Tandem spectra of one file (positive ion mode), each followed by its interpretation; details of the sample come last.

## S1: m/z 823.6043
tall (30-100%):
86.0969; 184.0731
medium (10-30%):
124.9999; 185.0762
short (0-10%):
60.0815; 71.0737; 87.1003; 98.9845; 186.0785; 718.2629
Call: Ion formula probably C47H85NO8P+. It comes off at 508 s. Energy setting: 40.

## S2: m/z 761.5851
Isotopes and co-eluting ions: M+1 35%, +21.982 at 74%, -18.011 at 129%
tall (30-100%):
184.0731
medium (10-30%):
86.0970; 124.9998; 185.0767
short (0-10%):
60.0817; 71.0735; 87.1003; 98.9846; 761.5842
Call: Small ions: 86.0970 C5H12N+, 60.0817 C3H10N+. No confident formula. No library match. It comes off at 508 s. Energy setting: 40.

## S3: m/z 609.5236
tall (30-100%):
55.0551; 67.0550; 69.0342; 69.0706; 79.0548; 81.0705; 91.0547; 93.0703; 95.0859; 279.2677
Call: Ranked ion formulas (unconfirmed): C41H69O3+ 0.61. Top candidate: [M+H]+ of C41H68O3. If C41H69O3+: assigned ions: 279.2677 C19H35O+, 95.0859 C7H11+, 93.0703 C7H9+, 91.0547 C7H7+, 81.0705 C6H9+, 79.0548 C6H7+, 69.0706 C5H9+, 69.0342 C4H5O+, 67.0550 C5H7+, 55.0551 C4H7+. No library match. It comes off at 510 s. Energy setting: 40.

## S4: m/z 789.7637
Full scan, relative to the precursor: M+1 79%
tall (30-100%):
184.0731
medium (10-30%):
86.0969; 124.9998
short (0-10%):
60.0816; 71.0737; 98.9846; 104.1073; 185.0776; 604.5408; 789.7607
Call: Small ions: 86.0969 C5H12N+, 60.0816 C3H10N+. No confident formula. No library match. It comes off at 512 s. Energy setting: 40.

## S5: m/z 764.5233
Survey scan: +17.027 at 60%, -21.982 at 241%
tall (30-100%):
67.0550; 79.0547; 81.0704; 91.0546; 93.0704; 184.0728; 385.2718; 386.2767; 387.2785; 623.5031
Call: Ion formula C43H75NO8P+; adduct and structure open. Likely class: Glycerophospholipids. Estimated probability 0.98. It comes off at 512 s. Energy setting: 40.
Peak formulas, by exact mass: 387.2785: C24H37NO3+• | 385.2718: C18H42O6P+ | 184.0728: C5H15NO4P+ | 93.0704: C7H9+ | 91.0546: C7H7+ | 81.0704: C6H9+ | 79.0547: C6H7+ | 67.0550: C5H7+

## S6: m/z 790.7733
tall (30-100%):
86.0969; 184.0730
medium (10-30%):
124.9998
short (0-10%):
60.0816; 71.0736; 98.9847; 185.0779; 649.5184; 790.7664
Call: Small ions: 86.0969 C5H12N+, 60.0816 C3H10N+. No confident formula. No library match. The spectrum may be mixed. It comes off at 512 s. Energy setting: 40.

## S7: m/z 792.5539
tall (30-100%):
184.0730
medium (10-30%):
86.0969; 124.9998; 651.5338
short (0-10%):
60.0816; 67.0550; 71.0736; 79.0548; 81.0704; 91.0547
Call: Ion formula probably C45H79NO8P+. Likely class: Glycerophospholipids. Estimated probability 0.85. The spectrum may be mixed. It comes off at 515 s. Energy setting: 40.
Peak formulas, by exact mass: 184.0730: C5H15NO4P+ | 124.9998: C2H6O4P+ | 91.0547: C7H7+ | 86.0969: C5H12N+ | 79.0548: C6H7+ | 67.0550: C5H7+ | 60.0816: C3H10N+

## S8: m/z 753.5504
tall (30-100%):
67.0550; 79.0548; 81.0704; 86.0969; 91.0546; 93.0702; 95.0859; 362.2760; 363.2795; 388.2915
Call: Small ions: 95.0859 C7H11+, 93.0702 C7H9+, 91.0546 C7H7+, 86.0969 C5H12N+, 81.0704 C6H9+, 79.0548 C6H7+, 67.0550 C5H7+. No confident formula. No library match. It comes off at 515 s. Energy setting: 40.

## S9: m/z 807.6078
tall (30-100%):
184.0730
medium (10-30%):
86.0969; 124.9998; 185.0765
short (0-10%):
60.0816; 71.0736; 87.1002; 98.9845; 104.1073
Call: Ion formula probably C47H85NO7P+. The spectrum may be mixed. It comes off at 516 s. Energy setting: 40.

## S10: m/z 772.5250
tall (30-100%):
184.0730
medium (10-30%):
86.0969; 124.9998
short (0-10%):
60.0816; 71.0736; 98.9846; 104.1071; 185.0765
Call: Small ions: 86.0969 C5H12N+, 60.0816 C3H10N+. No confident formula. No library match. The spectrum may be mixed. It comes off at 516 s. Energy setting: 40.

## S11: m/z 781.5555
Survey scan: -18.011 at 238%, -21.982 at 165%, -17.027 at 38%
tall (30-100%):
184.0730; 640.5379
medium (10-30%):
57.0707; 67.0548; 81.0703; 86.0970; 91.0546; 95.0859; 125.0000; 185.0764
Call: Ion formula C44H79NO8P+; adduct and structure open. Likely class: Glycerophospholipids. What was isolated is the M+1 isotope of that ion. Estimated probability 0.91. It comes off at 516 s. Energy setting: 40.

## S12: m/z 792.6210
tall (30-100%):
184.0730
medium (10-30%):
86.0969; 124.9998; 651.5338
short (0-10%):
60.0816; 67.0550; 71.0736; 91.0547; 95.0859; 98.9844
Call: Small ions: 91.0547 C7H7+, 86.0969 C5H12N+, 60.0816 C3H10N+. No confident formula. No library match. The spectrum may be mixed. It comes off at 517 s. Energy setting: 40.

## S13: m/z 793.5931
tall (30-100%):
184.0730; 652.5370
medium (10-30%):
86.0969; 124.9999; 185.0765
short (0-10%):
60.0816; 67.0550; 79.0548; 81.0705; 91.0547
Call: Probably PC O-38:6, C46H82NO7P, as [M+H]+. What was isolated is the M+1 isotope of that ion. Estimated probability 0.84. The spectrum may be mixed. It comes off at 519 s. Energy setting: 40.

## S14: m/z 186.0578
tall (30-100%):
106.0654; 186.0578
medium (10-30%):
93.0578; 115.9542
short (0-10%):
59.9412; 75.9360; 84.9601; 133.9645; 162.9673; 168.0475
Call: Ion formula probably C8H12NO2S+. This spectrum alone may not be enough to confirm it. Estimated probability 0.54. It comes off at 520 s. Energy setting: 40.
Peak formulas, by exact mass: 186.0578: C8H12NO2S+ precursor | 168.0475: C8H10NOS+ (H2O lost) | 106.0654: C7H8N+ (CH4O2S lost) | 93.0578: C6H7N+•

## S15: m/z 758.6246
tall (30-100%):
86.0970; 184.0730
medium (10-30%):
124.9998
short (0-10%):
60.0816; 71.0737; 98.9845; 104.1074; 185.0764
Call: Lipid SM 38:2;O2 (C43H85N2O6P, [M+H]+); chains and positions are not fixed. What was isolated is the M+1 isotope of that ion. Estimated probability 0.92. The spectrum may be mixed. It comes off at 520 s. Energy setting: 40.

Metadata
Species: Mus musculus
MS platform: Thermo Q Exactive Plus Orbitrap
Genotype: Fgf21 floxed control (wild type)
Treatment: sham surgery (control)
Material: heart
Time: 2 weeks post-surgery
Method: positive ion mode, reversed phase C18
Sample: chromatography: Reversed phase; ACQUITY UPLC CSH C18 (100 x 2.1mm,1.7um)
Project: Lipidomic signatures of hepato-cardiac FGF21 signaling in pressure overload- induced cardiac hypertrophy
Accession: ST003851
